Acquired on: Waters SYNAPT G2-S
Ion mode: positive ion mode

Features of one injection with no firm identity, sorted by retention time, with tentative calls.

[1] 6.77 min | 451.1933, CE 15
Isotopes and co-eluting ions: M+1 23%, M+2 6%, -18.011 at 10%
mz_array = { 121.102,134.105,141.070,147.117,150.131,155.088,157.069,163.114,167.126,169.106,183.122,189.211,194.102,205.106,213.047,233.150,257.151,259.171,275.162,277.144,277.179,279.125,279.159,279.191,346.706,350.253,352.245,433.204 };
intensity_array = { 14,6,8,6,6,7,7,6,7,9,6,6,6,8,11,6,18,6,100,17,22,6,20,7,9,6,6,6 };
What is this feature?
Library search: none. No formula scored well. Precursor loses C6H8O6 to 275.162. Low-mass fragments fit 147.117 C11H15+, 141.070 C11H9+, 121.102 C9H13+.

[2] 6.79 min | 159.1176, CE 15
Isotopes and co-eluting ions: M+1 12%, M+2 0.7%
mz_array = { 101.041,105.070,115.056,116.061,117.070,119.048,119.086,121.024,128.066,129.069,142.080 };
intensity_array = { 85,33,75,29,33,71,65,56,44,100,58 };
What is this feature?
Composition C12H15+; not identified further. A better scan would help confirm this. Some main peaks are unassigned, so the spectrum may be mixed.

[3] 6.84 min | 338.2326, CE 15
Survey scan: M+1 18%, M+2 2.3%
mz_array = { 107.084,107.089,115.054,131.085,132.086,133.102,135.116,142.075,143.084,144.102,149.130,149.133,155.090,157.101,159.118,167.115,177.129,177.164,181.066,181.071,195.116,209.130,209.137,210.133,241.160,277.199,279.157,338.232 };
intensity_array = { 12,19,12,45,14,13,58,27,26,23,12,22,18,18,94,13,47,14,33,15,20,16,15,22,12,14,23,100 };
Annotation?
Best ion formula, uncertain: C19H32NO4+. Confidence 0.79.
Peak formulas, by exact mass: 338.232 precursor; 279.157 C16H23O4+ loss of C3H9N; 241.160 C17H21O+ loss of C2H11NO3; 181.066 C13H9O+; 177.164 C13H21+; 177.129 C12H17O+; 159.118 C12H15+; 157.101 C12H13+; 149.133 C11H17+; 144.102 C7H14NO2+; 135.116 C10H15+; 133.102 C10H13+; 131.085 C10H11+; 115.054 C9H7+

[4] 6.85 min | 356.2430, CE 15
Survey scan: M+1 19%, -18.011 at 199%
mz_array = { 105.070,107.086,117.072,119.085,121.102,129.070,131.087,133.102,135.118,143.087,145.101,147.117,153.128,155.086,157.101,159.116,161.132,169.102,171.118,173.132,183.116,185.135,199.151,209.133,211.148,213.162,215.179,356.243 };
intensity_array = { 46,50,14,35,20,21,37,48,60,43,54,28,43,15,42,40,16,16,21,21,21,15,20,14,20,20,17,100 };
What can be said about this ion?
Likely formula C19H33NO5 ([M+H]+, ion C19H34NO5+). Confidence 0.79.
Peak formulas, by exact mass: 356.243 precursor; 215.179 C16H23+; 213.162 C16H21+; 211.148 C16H19+; 209.133 C16H17+; 183.116 C14H15+; 173.132 C13H17+; 171.118 C13H15+; 169.102 C13H13+; 161.132 C12H17+; 159.116 C12H15+; 157.101 C12H13+; 155.086 C12H11+; 153.128 C10H17O+; 147.117 C11H15+; 145.101 C11H13+; 143.087 C11H11+; 135.118 C10H15+; 133.102 C10H13+; 131.087 C10H11+; 129.070 C10H9+; 121.102 C9H13+; 119.085 C9H11+; 107.086 C8H11+; 105.070 C8H9+

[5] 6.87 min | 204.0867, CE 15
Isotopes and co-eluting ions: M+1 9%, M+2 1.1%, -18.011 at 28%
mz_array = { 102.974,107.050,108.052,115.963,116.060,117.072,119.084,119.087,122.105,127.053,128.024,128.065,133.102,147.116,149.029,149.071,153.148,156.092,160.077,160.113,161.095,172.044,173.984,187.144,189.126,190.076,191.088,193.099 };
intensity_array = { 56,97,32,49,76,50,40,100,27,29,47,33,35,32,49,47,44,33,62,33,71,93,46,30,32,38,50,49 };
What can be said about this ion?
Best ion formula, uncertain: C8H14NO5+. A better scan would help confirm this. Some main peaks are unassigned, so the spectrum may be mixed.

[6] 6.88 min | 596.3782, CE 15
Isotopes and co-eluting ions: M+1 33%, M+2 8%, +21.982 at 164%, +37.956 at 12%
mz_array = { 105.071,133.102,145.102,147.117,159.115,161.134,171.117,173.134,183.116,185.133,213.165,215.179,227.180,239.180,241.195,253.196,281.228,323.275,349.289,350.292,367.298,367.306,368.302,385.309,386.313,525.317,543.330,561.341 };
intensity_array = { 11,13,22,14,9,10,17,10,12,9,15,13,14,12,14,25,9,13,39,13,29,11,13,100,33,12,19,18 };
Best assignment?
Tentatively CC(=O)NC1C(OC2CC3C4CCC(C(C)CCC(=O)O)C4(C)CCC3C3(C)CCC(O)CC23)OC(CO)C(O)C1O or a related isomer (C32H53NO9, [M+H]+). A better scan would help confirm this. Confidence 0.52.
Peak formulas, by exact mass: 561.341 C32H49O8+ loss of H2O + NH3; 543.330 C32H47O7+ loss of 2 H2O + NH3; 525.317 C32H45O6+ loss of H9NO3; 385.309 C26H41O2+; 367.298 C26H39O+; 323.275 C24H35+; 281.228 C21H29+; 253.196 C19H25+; 241.195 C18H25+; 239.180 C18H23+; 227.180 C17H23+; 215.179 C16H23+; 213.165 C16H21+; 185.133 C14H17+; 183.116 C14H15+; 173.134 C13H17+; 171.117 C13H15+; 161.134 C12H17+; 147.117 C11H15+; 145.102 C11H13+; 133.102 C10H13+; 105.071 C8H9+
Chance of each structure for C32H53NO9 [M+H]+: CC(=O)NC1C(OC2CC3C4CCC(C(C)CCC(=O)O)C4(C)CCC3C3(C)CCC(O)CC23)OC(CO)C(O)C1O (10%); CC(=O)NC1C(OC2CCC3(C)C(C2)CC(O)C2C3CCC3(C)C(C(C)CCC(=O)O)CCC23)OC(CO)C(O)C1O (7%); CC(=O)NC1C(OC2CC3CC(O)CCC3(C)C3CCC4(C)C(C(C)CCC(=O)O)CCC4C23)OC(CO)C(O)C1O (5%); CC(=O)NC1C(OC2CCC3(C)C(CCC4C3CC(O)C3(C)C(C(C)CCC(=O)O)CCC43)C2)OC(CO)C(O)C1O (5%); CC(=O)NC1C(OC2CCC3(C)C(C2)C(O)CC2C4CCC(C(C)CCC(=O)O)C4(C)CCC23)OC(CO)C(O)C1O (3%); something else (70%)

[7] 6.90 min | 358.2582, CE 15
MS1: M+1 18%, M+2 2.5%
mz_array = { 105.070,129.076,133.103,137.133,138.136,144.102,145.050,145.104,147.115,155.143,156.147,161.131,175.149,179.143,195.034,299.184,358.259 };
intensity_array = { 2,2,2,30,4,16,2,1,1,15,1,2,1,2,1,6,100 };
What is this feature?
Likely formula C19H35NO5 ([M+H]+, ion C19H36NO5+). Confidence 0.85.
Peak formulas, by exact mass: 358.259 precursor; 299.184 C16H27O5+ loss of C3H9N; 179.143 C12H19O+; 175.149 C13H19+; 161.131 C12H17+; 155.143 C10H19O+; 145.050 C6H9O4+; 144.102 C7H14NO2+; 137.133 C10H17+; 133.103 C10H13+; 105.070 C8H9+

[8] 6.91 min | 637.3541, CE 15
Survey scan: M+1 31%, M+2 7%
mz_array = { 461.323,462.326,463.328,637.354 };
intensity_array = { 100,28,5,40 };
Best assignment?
Best ion formula, uncertain: C32H54NaO11+. A better scan would help confirm this. Confidence 0.79.
Peak formulas, by exact mass: 637.354 precursor; 461.323 C26H46NaO5+

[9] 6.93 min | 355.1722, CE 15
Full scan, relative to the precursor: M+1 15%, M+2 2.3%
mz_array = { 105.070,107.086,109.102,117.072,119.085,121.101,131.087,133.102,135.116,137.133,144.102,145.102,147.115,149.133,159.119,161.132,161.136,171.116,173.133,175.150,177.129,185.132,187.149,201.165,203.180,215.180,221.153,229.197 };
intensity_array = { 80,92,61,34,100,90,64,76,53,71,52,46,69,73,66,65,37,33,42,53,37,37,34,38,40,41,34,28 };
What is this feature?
Likely formula C16H28O7 ([M+Na]+, ion C16H28NaO7+). A better scan would help confirm this. Confidence 0.80.
Peak formulas, by exact mass: 221.153 C14H21O2+; 203.180 C15H23+; 201.165 C15H21+; 187.149 C14H19+; 185.132 C14H17+; 175.150 C13H19+; 173.133 C13H17+; 171.116 C13H15+; 161.132 C12H17+; 149.133 C11H17+; 145.102 C11H13+; 137.133 C10H17+; 135.116 C10H15+; 133.102 C10H13+; 131.087 C10H11+; 121.101 C9H13+; 119.085 C9H11+; 109.102 C8H13+; 107.086 C8H11+; 105.070 C8H9+
Chance of each structure for C16H28O7 [M+Na]+: CC1CCC(C(C)C)C(OC2OC(C(=O)O)C(O)C(O)C2O)C1 (23%); something else (77%)

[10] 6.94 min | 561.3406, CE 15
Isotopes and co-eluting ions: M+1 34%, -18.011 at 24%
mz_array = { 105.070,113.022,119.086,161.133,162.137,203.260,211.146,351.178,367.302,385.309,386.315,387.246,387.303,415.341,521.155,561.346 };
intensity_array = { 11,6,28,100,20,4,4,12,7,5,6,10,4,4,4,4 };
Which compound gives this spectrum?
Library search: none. No formula scored well. Low-mass fragments fit 161.133 C12H17+, 119.086 C9H11+, 105.070 C8H9+.

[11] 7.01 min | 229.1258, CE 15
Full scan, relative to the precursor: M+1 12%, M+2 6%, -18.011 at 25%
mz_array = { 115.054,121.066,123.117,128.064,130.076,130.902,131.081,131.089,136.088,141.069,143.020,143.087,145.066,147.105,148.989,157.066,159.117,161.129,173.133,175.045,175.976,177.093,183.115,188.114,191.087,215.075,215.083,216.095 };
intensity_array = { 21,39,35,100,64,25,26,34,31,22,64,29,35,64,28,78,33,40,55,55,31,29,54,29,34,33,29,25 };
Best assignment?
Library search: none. No formula scored well. Low-mass fragments fit 123.117 C9H15+.

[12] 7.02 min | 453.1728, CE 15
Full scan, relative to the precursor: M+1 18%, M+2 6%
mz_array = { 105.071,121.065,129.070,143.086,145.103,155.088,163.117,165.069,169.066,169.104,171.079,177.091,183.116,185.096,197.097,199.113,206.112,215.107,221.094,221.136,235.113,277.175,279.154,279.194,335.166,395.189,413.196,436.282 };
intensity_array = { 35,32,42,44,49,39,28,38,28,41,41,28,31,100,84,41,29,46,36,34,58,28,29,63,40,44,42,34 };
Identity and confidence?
Best ion formula, uncertain: C20H30NaO10+. A better scan would help confirm this. Confidence 0.70.
Peak formulas, by exact mass: 235.113 C17H15O+; 215.107 C14H15O2+; 199.113 C14H15O+; 197.097 C14H13O+; 185.096 C13H13O+; 177.091 C11H13O2+; 171.079 C10H12NaO+; 169.066 C12H9O+; 165.069 C13H9+; 143.086 C11H11+; 129.070 C10H9+; 121.065 C8H9O+; 105.071 C8H9+

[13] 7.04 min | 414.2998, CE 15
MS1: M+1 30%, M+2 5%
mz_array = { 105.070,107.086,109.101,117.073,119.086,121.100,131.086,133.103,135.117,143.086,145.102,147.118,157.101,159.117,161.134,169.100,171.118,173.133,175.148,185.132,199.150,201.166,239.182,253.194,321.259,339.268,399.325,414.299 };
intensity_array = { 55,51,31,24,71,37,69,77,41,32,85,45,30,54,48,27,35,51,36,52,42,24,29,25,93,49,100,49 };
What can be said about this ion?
Composition C26H40NO3+; not identified further. Confidence 1.00.
Peak formulas, by exact mass: 414.299 precursor; 339.268 C24H35O+ loss of C2H5NO2; 321.259 C24H33+ loss of C2H7NO3; 253.194 C19H25+; 239.182 C18H23+; 199.150 C15H19+; 185.132 C14H17+; 175.148 C13H19+; 173.133 C13H17+; 171.118 C13H15+; 161.134 C12H17+; 159.117 C12H15+; 157.101 C12H13+; 147.118 C11H15+; 145.102 C11H13+; 143.086 C11H11+; 135.117 C10H15+; 133.103 C10H13+; 131.086 C10H11+; 121.100 C9H13+; 119.086 C9H11+; 109.101 C8H13+; 107.086 C8H11+; 105.070 C8H9+

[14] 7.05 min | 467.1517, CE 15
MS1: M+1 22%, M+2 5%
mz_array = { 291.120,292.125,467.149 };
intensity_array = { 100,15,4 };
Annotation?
Best ion formula, uncertain: C20H28NaO11+. Confidence 0.63.
Peak formulas, by exact mass: 467.149 precursor; 291.120 C14H20NaO5+

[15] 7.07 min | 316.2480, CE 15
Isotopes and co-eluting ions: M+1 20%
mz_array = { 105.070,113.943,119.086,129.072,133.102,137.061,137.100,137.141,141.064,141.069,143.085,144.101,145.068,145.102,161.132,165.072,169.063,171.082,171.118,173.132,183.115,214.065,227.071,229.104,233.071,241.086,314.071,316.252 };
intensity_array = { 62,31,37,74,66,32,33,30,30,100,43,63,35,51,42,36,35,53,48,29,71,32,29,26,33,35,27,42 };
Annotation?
Best ion formula, uncertain: C17H34NO4+. A better scan would help confirm this. Some main peaks are unassigned, so the spectrum may be mixed.

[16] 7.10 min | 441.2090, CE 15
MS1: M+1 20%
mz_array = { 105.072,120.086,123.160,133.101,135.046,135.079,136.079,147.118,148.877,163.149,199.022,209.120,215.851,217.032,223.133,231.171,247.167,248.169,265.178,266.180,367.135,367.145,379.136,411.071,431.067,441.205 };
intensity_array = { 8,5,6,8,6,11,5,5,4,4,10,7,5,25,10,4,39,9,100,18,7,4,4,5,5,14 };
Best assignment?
Likely formula C20H34O9 ([M+Na]+, ion C20H34NaO9+). A better scan would help confirm this. Confidence 0.90.
Peak formulas, by exact mass: 441.205 precursor; 367.135 C16H24NaO8+ loss of C4H10O; 265.178 C14H26NaO3+; 247.167 C14H24NaO2+; 231.171 C14H24NaO+; 223.133 C13H19O3+; 217.032 C6H10NaO7+; 163.149 C12H19+; 147.118 C11H15+; 133.101 C10H13+

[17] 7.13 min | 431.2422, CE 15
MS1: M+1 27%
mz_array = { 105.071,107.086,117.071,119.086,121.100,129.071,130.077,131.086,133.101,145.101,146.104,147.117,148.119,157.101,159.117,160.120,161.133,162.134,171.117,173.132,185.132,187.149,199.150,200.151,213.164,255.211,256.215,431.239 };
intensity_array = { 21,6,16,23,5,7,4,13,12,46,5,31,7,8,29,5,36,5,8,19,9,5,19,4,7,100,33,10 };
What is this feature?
Likely Androsterone glucuronide, CC12CCC3C(CCC4CC(OC5OC(C(=O)O)C(O)C(O)C5O)CCC43C)C1CCC2=O or a close isomer (C25H38O8, [M+H-2H2O]+). Confidence 0.80.
Peak formulas, by exact mass: 431.239 precursor; 255.211 C19H27+; 213.164 C16H21+; 187.149 C14H19+; 185.132 C14H17+; 173.132 C13H17+; 171.117 C13H15+; 161.133 C12H17+; 159.117 C12H15+; 157.101 C12H13+; 147.117 C11H15+; 145.101 C11H13+; 133.101 C10H13+; 131.086 C10H11+; 129.071 C10H9+; 121.100 C9H13+; 119.086 C9H11+; 117.071 C9H9+; 107.086 C8H11+; 105.071 C8H9+
Chance of each structure for C25H38O8 [M+H-2H2O]+: Androsterone glucuronide, CC12CCC3C(CCC4CC(OC5OC(C(=O)O)C(O)C(O)C5O)CCC43C)C1CCC2=O (80%); 5alpha-dihydrotestosterone 17-O-(beta-glucuronate), CC12CCC(=O)CC1CCC1C2CCC2(C)C(OC3OC(C(=O)O)C(O)C(O)C3O)CCC12 (6%); something else (14%)

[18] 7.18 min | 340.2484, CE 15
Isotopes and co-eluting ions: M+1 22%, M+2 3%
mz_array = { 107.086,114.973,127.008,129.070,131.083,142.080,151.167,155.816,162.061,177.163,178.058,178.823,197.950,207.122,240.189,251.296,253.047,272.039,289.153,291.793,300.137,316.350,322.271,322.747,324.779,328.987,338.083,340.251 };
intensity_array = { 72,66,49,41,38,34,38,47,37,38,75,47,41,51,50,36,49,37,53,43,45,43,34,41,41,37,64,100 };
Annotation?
Best ion formula, uncertain: C19H34NO4+. A better scan would help confirm this. Some main peaks are unassigned, so the spectrum may be mixed.

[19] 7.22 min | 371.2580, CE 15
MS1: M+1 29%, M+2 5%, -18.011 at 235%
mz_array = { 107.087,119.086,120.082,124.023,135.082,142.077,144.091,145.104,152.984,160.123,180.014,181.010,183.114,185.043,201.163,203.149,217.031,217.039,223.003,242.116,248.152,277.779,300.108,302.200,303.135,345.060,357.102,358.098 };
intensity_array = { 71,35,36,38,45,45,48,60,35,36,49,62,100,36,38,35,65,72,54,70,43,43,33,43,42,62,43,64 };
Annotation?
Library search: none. No formula scored well. Low-mass fragments fit 120.082 C8H10N+, 119.086 C9H11+.
